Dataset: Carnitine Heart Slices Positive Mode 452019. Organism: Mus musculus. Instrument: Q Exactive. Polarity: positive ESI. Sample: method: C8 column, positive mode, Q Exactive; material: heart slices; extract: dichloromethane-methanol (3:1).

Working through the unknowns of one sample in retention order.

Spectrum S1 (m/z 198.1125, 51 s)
67.0549 798 C5H7+
69.0705 774 C5H9+
81.0704 999 C6H9+
86.0969 890
95.0859 914 C7H11+
128.9509 842
139.0155 957
174.9848 802
176.9795 762
198.1126 919 C10H16NO3+ (precursor)
Assignment: Tentative composition C10H16NO3+. (p = 0.71)

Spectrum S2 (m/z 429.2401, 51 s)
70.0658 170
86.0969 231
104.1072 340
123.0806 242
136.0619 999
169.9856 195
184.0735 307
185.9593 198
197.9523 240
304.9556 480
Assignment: Low-mass fragments fit 104.1072 C5H14NO+, 86.0969 C5H12N+, 70.0658 C4H8N+. No confident formula. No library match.

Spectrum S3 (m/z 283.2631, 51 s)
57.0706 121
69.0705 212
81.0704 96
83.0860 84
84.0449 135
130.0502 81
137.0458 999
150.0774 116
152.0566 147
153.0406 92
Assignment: Composition C18H35O2+; not identified further. Much of the strong signal is not assigned to this ion.
